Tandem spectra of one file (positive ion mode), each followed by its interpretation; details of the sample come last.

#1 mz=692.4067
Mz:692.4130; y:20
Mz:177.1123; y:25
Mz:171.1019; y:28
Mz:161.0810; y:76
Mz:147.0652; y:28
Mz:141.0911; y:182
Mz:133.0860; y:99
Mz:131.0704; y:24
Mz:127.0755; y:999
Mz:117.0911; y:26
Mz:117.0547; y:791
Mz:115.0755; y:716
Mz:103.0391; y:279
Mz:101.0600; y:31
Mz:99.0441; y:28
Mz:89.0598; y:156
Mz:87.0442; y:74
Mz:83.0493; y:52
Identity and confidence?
Tentative formulas, best first: C30H62NO16+ (score 0.87, explains 100%). If right, neutral C30H58O16, [M+NH4]+. If C30H62NO16+: assigned ions: 161.0810 C7H13O4+, 141.0911 C8H13O2+, 133.0860 C6H13O3+, 127.0755 C7H11O2+, 117.0547 C5H9O3+, 115.0755 C6H11O2+, 103.0391 C4H7O3+, 89.0598 C4H9O2+, 87.0442 C4H7O2+, 83.0493 C5H7O+. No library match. Retention time: 6.3 min.

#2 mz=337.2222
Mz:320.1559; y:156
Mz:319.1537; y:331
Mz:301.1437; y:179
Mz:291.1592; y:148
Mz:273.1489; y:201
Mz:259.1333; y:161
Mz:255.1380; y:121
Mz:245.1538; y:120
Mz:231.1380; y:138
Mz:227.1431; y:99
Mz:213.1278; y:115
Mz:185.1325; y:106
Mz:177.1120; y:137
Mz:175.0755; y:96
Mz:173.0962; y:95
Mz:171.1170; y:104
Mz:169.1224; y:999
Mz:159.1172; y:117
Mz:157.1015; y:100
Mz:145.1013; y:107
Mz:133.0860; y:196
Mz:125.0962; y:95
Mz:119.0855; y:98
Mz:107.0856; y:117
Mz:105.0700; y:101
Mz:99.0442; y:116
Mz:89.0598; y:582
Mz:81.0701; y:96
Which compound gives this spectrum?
Likely formula C16H32O7 ([M+H]+, ion C16H33O7+). Estimated probability 0.89. Retention time: 6.3 min.
Assigned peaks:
  81.0701: C6H9+
  89.0598: C4H9O2+
  99.0442: C5H7O2+
  105.0700: C8H9+
  107.0856: C8H11+
  119.0855: C9H11+
  125.0962: C8H13O+
  133.0860: C6H13O3+
  145.1013: C11H13+
  157.1015: C12H13+
  159.1172: C12H15+
  169.1224: C10H17O2+
  171.1170: C13H15+
  173.0962: C12H13O+
  175.0755: C11H11O2+
  177.1120: C8H17O4+
  185.1325: C14H17+

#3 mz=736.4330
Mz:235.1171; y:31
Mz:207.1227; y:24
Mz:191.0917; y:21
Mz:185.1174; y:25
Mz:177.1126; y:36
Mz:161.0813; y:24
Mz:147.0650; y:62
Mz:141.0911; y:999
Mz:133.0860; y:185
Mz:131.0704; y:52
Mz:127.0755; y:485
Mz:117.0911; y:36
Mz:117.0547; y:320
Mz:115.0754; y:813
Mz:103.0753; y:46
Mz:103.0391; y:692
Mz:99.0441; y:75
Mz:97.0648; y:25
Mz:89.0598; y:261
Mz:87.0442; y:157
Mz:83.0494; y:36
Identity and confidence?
Tentative formulas, best first: C32H66NO17+ (score 0.50, explains 98%). If right, neutral C32H62O17, [M+NH4]+. If C32H66NO17+: fragment formulas: 147.0650 C6H11O4+, 141.0911 C8H13O2+, 133.0860 C6H13O3+, 131.0704 C6H11O3+, 127.0755 C7H11O2+, 117.0547 C5H9O3+, 115.0754 C6H11O2+, 103.0753 C5H11O2+, 103.0391 C4H7O3+, 99.0441 C5H7O2+, 89.0598 C4H9O2+, 87.0442 C4H7O2+. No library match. Retention time: 6.3 min.

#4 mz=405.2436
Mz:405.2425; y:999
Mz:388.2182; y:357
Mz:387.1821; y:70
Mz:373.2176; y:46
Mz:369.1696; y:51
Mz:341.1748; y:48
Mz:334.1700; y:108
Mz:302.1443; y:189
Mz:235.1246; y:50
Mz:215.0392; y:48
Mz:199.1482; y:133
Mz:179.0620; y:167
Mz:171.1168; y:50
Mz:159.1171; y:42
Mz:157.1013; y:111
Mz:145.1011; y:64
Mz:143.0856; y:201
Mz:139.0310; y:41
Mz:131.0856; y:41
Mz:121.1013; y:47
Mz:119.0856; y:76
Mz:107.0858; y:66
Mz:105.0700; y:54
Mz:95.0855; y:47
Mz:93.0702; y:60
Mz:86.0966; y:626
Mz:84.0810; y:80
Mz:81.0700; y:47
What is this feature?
Losses from the precursor: NH3 to 388.2182. Fragments with one fitting formula: 171.1168 C13H15+, 159.1171 C12H15+, 157.1013 C12H13+, 145.1011 C11H13+, 143.0856 C11H11+, 131.0856 C10H11+, 121.1013 C9H13+, 119.0856 C9H11+, 107.0858 C8H11+, 105.0700 C8H9+, 95.0855 C7H11+, 93.0702 C7H9+, 86.0966 C5H12N+, 84.0810 C5H10N+, 81.0700 C6H9+. Often a marker: 86.0966 (leucine or isoleucine immonium); isomers are possible. Tentative formulas, best first: C21H39Cl2N2O+ (score 0.22, explains 86%). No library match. Retention time: 6.4 min.

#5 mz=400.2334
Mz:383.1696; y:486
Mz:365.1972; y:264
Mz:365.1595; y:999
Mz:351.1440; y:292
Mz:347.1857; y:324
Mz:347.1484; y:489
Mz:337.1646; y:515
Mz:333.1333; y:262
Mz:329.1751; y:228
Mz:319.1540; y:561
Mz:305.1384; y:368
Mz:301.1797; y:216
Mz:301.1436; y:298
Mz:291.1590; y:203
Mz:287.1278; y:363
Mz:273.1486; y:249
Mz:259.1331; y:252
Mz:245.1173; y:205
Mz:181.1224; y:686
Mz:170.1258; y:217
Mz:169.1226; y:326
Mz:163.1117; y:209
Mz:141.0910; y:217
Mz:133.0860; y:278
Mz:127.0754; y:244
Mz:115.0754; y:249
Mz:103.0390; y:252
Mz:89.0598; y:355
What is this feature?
Likely formula C20H30O7 ([M+NH4]+, ion C20H34NO7+). Estimated probability 0.89. Retention time: 6.4 min.
Assigned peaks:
  89.0598: C4H9O2+
  103.0390: C4H7O3+
  115.0754: C6H11O2+
  127.0754: C7H11O2+
  133.0860: C6H13O3+
  141.0910: C8H13O2+
  163.1117: C11H15O+
  169.1226: C10H17O2+
  181.1224: C11H17O2+
  273.1486: C17H21O3+
  287.1278: C17H19O4+
  291.1590: C17H23O4+
  301.1436: C18H21O4+ (C2H13NO3 lost)
  301.1797: C19H25O3+ (CH9NO4 lost)
  305.1384: C17H21O5+ (C3H13NO2 lost)
  319.1540: C18H23O5+ (C2H11NO2 lost)
  329.1751: C20H25O4+ (H9NO3 lost)
  337.1646: C18H25O6+ (C2H9NO lost)
  347.1857: C20H27O5+ (2 H2O + NH3 lost)
  365.1972: C20H29O6+ (H2O + NH3 lost)

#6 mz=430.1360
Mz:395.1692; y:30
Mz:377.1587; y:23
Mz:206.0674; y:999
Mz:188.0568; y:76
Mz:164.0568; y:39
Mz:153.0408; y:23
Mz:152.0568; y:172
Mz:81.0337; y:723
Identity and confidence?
Fragments with one fitting formula: 81.0337 C5H5O+. Tentative formulas, best first: C19H28NO6S2+ (score 0.32, explains 77%). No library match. Retention time: 6.4 min.

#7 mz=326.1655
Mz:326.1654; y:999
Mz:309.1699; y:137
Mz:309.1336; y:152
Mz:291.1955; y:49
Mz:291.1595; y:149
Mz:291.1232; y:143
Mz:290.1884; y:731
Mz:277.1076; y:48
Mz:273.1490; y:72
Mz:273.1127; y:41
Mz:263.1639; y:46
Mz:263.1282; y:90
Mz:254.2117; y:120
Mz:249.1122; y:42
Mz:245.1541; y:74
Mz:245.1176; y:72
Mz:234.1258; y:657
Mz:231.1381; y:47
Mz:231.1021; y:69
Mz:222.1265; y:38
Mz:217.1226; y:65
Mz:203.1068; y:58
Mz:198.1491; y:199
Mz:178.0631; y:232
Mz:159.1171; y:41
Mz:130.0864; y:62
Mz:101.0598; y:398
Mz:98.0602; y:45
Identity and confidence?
Losses from the precursor: HCl to 290.1884. Fragments with one fitting formula: 159.1171 C12H15+, 101.0598 C5H9O2+, 98.0602 C5H8NO+. No formula scored well. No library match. Retention time: 6.4 min.

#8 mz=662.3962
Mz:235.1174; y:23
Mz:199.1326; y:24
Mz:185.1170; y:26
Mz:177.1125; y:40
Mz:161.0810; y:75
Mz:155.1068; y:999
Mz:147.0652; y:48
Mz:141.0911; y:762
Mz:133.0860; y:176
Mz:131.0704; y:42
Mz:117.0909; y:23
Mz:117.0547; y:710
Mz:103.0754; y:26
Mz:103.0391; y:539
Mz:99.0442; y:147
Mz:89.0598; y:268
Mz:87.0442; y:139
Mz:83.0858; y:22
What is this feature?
Likely formula C29H56O15 ([M+NH4]+, ion C29H60NO15+). Likely class: Carboxylic acids and derivatives. This scan alone may not settle the call. Estimated probability 0.89. Retention time: 6.4 min.
Possible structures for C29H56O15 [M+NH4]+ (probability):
  COC(=O)COCCOCCOCCOCCOCCOCCOCCOCCOCCOCCOCC(=O)OC(C)(C)C 15%
  CC(C)(C)OC(=O)COCCOCCOCCOCCOCCOCCOCCOCCOCCOCCOCCC(=O)O 4%
  C=COCCOCCOCCOCCOCCOCCOCCOCCOCCOCCOCCOCCOCC(=O)OC 3%
  something else 78%
Assigned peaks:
  87.0442: C4H7O2+
  89.0598: C4H9O2+
  99.0442: C5H7O2+
  103.0391: C4H7O3+
  117.0547: C5H9O3+
  131.0704: C6H11O3+
  133.0860: C6H13O3+
  141.0911: C8H13O2+
  147.0652: C6H11O4+
  155.1068: C9H15O2+
  161.0810: C7H13O4+

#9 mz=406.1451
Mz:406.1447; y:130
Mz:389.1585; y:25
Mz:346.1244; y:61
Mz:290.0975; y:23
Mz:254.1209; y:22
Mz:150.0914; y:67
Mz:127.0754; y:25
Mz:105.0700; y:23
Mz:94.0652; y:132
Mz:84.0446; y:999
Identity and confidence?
Fragments with one fitting formula: 150.0914 C9H12NO+, 94.0652 C6H8N+, 84.0446 C4H6NO+. Often a marker: 84.0446 (glutamate or glutamine fragment); isomers are possible. Tentative formulas, best first: C24H21FNO4+ (score 0.22, explains 76%). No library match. Retention time: 6.5 min.

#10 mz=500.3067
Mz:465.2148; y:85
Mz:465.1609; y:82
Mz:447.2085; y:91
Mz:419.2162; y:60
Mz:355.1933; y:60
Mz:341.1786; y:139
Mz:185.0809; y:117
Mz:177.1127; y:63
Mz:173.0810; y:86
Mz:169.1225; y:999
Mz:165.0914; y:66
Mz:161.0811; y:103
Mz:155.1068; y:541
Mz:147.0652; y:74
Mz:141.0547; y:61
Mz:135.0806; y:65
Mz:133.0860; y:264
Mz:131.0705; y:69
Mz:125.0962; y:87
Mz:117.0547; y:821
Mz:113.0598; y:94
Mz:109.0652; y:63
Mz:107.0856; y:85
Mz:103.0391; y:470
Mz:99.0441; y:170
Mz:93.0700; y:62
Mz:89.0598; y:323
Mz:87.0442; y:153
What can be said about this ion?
Likely formula C22H42O11 ([M+NH4]+, ion C22H46NO11+). Estimated probability 0.84. Retention time: 6.5 min.
Assigned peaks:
  87.0442: C4H7O2+
  89.0598: C4H9O2+
  93.0700: C7H9+
  99.0441: C5H7O2+
  103.0391: C4H7O3+
  107.0856: C8H11+
  109.0652: C7H9O+
  113.0598: C6H9O2+
  117.0547: C5H9O3+
  125.0962: C8H13O+
  131.0705: C6H11O3+
  133.0860: C6H13O3+
  135.0806: C9H11O+
  141.0547: C7H9O3+
  147.0652: C6H11O4+
  155.1068: C9H15O2+
  161.0811: C7H13O4+
  165.0914: C10H13O2+
  169.1225: C10H17O2+
  173.0810: C8H13O4+
  177.1127: C8H17O4+
  185.0809: C9H13O4+

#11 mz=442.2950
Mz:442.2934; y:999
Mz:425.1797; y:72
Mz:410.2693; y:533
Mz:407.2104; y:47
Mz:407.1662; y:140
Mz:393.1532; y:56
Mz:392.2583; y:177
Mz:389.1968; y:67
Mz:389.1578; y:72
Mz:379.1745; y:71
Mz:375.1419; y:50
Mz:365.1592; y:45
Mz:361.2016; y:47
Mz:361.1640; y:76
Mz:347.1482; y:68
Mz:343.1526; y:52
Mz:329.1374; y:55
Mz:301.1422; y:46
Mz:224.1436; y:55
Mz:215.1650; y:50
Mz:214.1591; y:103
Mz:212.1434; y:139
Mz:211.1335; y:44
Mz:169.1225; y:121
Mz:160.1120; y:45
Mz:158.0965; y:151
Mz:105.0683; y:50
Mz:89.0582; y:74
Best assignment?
Ion formula probably C27H40NO4+. This scan alone may not settle the call. Estimated probability 0.87. Retention time: 6.5 min.
Assigned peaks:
  158.0965: C11H12N+
  160.1120: C11H14N+
  169.1225: C10H17O2+
  211.1335: C12H19O3+
  212.1434: C15H18N+
  214.1591: C15H20N+
  224.1436: C16H18N+
  392.2583: C26H34NO2+ (CH6O2 lost)
  410.2693: C26H36NO3+ (CH4O lost)
  442.2934: C27H40NO4+ (precursor)

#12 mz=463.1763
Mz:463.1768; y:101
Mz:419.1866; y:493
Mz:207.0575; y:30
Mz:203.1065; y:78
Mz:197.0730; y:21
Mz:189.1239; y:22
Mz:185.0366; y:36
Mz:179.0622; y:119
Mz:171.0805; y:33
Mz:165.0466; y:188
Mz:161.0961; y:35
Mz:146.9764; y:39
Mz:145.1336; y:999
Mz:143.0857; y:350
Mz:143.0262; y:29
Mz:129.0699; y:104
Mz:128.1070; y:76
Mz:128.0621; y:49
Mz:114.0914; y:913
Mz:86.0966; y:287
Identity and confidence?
Losses from the precursor: CO2 to 419.1866. Fragments with one fitting formula: 145.1336 C7H17N2O+, 143.0857 C11H11+, 129.0699 C10H9+, 128.1070 C7H14NO+, 114.0914 C6H12NO+, 86.0966 C5H12N+. Often a marker: 86.0966 (leucine or isoleucine immonium); isomers are possible. No formula scored well. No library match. Retention time: 6.5 min.

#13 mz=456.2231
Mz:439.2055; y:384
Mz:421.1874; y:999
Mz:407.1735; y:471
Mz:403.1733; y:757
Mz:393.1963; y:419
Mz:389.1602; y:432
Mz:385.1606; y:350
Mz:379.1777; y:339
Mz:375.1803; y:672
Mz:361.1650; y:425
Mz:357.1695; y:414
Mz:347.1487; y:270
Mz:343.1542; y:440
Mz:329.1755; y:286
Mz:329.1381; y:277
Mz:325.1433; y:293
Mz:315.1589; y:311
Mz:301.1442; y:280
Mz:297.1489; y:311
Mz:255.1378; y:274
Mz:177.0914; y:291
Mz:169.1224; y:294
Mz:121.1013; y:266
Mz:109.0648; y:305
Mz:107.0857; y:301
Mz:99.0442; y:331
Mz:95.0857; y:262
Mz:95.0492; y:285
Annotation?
The ion is C22H34NO9+. Estimated probability 1.00. Retention time: 6.6 min.
Assigned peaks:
  95.0492: C6H7O+
  95.0857: C7H11+
  99.0442: C5H7O2+
  107.0857: C8H11+
  109.0648: C7H9O+
  121.1013: C9H13+
  169.1224: C10H17O2+
  177.0914: C11H13O2+
  297.1489: C19H21O3+
  315.1589: C19H23O4+
  325.1433: C20H21O4+
  329.1381: C19H21O5+
  329.1755: C20H25O4+
  343.1542: C20H23O5+
  347.1487: C19H23O6+
  357.1695: C21H25O5+ (CH9NO4 lost)
  361.1650: C20H25O6+ (C2H9NO3 lost)
  375.1803: C21H27O6+ (CH7NO3 lost)
  389.1602: C21H25O7+ (CH9NO2 lost)

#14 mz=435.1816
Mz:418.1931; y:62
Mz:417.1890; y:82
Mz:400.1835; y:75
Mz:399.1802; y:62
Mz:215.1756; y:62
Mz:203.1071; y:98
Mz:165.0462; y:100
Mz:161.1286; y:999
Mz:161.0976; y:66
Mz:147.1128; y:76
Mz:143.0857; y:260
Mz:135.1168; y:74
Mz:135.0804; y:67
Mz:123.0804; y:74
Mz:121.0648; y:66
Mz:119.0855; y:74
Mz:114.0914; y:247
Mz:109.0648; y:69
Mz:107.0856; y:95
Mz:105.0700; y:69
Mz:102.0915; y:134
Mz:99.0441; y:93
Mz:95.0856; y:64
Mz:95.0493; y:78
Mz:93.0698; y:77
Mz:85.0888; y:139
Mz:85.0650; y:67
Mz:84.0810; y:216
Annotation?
Tentative formulas, best first: C27H23N4O2+ (score 0.57, explains 88%). If right, neutral C27H22N4O2, [M+H]+. If C27H23N4O2+: fragments: 203.1071 C13H15O2+, 143.0857 C11H11+, 135.0804 C9H11O+, 123.0804 C8H11O+, 121.0648 C8H9O+, 119.0855 C9H11+, 114.0914 C6H12NO+, 109.0648 C7H9O+, 107.0856 C8H11+, 105.0700 C8H9+, 102.0915 C5H12NO+, 99.0441 C5H7O2+, 95.0856 C7H11+, 95.0493 C6H7O+, 93.0698 C7H9+, 85.0650 C5H9O+, 84.0810 C5H10N+. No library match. Retention time: 6.7 min.

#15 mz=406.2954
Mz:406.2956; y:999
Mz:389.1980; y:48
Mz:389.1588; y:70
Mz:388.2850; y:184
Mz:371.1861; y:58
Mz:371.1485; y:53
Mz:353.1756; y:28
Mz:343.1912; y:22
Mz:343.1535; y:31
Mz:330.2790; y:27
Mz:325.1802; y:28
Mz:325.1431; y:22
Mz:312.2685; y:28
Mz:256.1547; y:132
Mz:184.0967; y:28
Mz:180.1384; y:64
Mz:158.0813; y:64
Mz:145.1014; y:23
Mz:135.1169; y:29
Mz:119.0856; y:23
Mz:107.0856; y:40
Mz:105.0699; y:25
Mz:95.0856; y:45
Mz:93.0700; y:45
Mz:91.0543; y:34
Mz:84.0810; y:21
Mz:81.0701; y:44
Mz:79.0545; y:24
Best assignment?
Likely formula C24H39NO4 ([M+H]+, ion C24H40NO4+). Estimated probability 0.77. Retention time: 6.7 min.
Assigned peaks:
  79.0545: C6H7+
  81.0701: C6H9+
  84.0810: C5H10N+
  91.0543: C7H7+
  93.0700: C7H9+
  95.0856: C7H11+
  105.0699: C8H9+
  107.0856: C8H11+
  119.0856: C9H11+
  135.1169: C10H15+
  145.1014: C11H13+
  158.0813: C7H12NO3+
  180.1384: C11H18NO+
  184.0967: C9H14NO3+
  256.1547: C13H22NO4+
  312.2685: C22H34N+ (C2H6O4 lost)
  330.2790: C22H36NO+ (C2H4O3 lost)
  388.2850: C24H38NO3+ (H2O lost)
  406.2956: C24H40NO4+ (precursor)

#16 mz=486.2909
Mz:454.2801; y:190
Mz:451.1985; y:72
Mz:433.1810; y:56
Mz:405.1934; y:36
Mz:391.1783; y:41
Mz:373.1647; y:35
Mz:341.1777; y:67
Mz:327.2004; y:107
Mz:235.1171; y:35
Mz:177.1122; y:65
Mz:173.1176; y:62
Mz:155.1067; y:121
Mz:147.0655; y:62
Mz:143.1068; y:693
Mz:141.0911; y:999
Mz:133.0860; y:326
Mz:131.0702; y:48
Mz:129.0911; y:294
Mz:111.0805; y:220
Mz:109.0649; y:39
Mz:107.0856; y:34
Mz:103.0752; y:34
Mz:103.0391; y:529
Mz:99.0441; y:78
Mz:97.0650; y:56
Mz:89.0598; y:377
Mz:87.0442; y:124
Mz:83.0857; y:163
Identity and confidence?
Likely formula C21H40O11 ([M+NH4]+, ion C21H44NO11+). This scan alone may not settle the call. Estimated probability 0.90. Retention time: 6.8 min.
Assigned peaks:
  83.0857: C6H11+
  87.0442: C4H7O2+
  89.0598: C4H9O2+
  97.0650: C6H9O+
  99.0441: C5H7O2+
  103.0391: C4H7O3+
  111.0805: C7H11O+
  129.0911: C7H13O2+
  131.0702: C6H11O3+
  133.0860: C6H13O3+
  141.0911: C8H13O2+
  143.1068: C8H15O2+
  147.0655: C6H11O4+
  155.1067: C9H15O2+
  173.1176: C9H17O3+
  177.1122: C8H17O4+

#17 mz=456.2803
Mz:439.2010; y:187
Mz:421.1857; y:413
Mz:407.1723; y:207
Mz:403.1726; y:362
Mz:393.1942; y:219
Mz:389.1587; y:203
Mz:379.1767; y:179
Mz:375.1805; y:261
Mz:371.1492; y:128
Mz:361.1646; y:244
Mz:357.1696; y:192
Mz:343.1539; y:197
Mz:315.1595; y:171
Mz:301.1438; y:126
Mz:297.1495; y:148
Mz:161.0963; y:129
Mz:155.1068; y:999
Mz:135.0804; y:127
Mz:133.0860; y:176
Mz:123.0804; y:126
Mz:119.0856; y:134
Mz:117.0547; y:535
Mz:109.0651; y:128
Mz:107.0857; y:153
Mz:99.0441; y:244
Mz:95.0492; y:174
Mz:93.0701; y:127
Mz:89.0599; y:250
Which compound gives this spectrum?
Likely formula C20H38O10 ([M+NH4]+, ion C20H42NO10+). Estimated probability 0.89. Retention time: 6.8 min.
Assigned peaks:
  89.0599: C4H9O2+
  93.0701: C7H9+
  95.0492: C6H7O+
  99.0441: C5H7O2+
  107.0857: C8H11+
  109.0651: C7H9O+
  117.0547: C5H9O3+
  119.0856: C9H11+
  123.0804: C8H11O+
  133.0860: C6H13O3+
  135.0804: C9H11O+
  155.1068: C9H15O2+
  161.0963: C11H13O+

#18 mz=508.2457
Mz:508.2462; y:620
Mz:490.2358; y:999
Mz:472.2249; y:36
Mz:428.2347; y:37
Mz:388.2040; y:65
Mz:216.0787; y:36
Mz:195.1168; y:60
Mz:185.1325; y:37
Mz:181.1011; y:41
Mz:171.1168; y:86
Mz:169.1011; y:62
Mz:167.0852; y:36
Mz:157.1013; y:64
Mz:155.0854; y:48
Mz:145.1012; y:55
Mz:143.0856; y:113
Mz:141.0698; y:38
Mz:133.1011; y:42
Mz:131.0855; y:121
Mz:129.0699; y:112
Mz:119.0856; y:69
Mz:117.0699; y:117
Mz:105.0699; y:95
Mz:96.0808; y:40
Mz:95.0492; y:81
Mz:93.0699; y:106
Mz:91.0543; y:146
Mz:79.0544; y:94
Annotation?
Losses from the precursor: H2O to 490.2358. Tentative formulas, best first: C26H39NO7P+ (score 0.76, explains 100%); C31H35NNaO4+ (score 0.11, explains 100%). If right, neutral C26H38NO7P, [M+H]+. If C26H39NO7P+: fragments: 490.2358 C26H37NO6P+, 388.2040 C22H31NO3P+, 195.1168 C15H15+, 181.1011 C14H13+, 171.1168 C13H15+, 169.1011 C13H13+, 157.1013 C12H13+, 155.0854 C12H11+, 145.1012 C11H13+, 143.0856 C11H11+, 133.1011 C10H13+, 131.0855 C10H11+, 129.0699 C10H9+, 119.0856 C9H11+, 117.0699 C9H9+, 105.0699 C8H9+, 96.0808 C6H10N+, 95.0492 C6H7O+, 93.0699 C7H9+, 91.0543 C7H7+, 79.0544 C6H7+. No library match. Retention time: 6.8 min.

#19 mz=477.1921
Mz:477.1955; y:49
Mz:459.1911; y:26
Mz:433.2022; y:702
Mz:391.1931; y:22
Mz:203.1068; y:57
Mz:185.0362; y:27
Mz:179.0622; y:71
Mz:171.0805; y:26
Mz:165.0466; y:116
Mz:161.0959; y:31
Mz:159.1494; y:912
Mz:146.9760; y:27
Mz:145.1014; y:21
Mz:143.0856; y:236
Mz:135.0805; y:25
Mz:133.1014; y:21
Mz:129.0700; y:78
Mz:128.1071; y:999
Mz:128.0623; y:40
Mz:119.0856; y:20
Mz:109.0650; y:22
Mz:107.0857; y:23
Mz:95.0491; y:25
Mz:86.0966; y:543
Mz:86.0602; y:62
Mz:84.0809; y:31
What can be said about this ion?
Losses from the precursor: CO2 to 433.2022. Fragments with one fitting formula: 159.1494 C8H19N2O+, 143.0856 C11H11+, 129.0700 C10H9+, 128.1071 C7H14NO+, 86.0966 C5H12N+, 86.0602 C4H8NO+. Often a marker: 86.0966 (leucine or isoleucine immonium); isomers are possible. No formula scored well. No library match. Retention time: 6.8 min.

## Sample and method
Source given for the study: Ocean Environmental Samples
MS platform: Q Exactive
Method: Q Exactive
Data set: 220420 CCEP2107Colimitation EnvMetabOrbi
